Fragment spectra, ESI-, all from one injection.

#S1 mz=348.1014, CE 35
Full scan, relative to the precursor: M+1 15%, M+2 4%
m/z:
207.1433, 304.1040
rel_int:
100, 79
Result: Ion formula probably C16H18N3O4S-. This scan alone may not settle the call. Some main peaks are unassigned, so the spectrum may be mixed. RT = 45.4 min

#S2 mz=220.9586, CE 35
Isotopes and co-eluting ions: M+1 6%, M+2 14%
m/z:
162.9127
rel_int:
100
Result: Ion formula probably C8H5Cl2O3-. What was isolated is the M+2 isotope of that ion. RT = 45.4 min

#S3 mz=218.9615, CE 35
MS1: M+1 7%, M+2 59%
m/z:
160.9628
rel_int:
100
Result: Ion formula C8H5Cl2O3-; adduct and structure open. This scan alone may not settle the call. Some main peaks are unassigned, so the spectrum may be mixed. RT = 45.4 min

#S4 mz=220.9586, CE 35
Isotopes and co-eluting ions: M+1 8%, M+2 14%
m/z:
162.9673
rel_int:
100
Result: Ion formula probably C8H5Cl2O3-. What was isolated is the M+2 isotope of that ion. RT = 45.4 min

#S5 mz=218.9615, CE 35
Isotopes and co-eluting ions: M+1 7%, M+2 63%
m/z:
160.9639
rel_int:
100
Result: Ion formula C8H5Cl2O3-; adduct and structure open. This scan alone may not settle the call. Some main peaks are unassigned, so the spectrum may be mixed. RT = 45.4 min

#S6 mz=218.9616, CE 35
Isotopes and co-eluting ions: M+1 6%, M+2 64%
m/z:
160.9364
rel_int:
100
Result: Ion formula C8H5Cl2O3-; adduct and structure open. This scan alone may not settle the call. Some main peaks are unassigned, so the spectrum may be mixed. RT = 45.4 min

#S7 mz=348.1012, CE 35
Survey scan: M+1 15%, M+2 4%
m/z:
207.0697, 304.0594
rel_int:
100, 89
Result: Ion formula probably C16H18N3O4S-. This scan alone may not settle the call. RT = 45.4 min

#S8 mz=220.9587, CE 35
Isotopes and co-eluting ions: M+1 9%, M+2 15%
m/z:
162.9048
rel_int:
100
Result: Ion formula probably C8H5Cl2O3-. What was isolated is the M+2 isotope of that ion. RT = 45.5 min

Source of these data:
Listed for the study as a whole: Jatropha curcas, blank sample
Acquired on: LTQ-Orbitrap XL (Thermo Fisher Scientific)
Run details: organism: Jatropha curcas; isolate: KDRI2022_SE15_JC0002; tissue: fruit; dev stage: stage 2
Study: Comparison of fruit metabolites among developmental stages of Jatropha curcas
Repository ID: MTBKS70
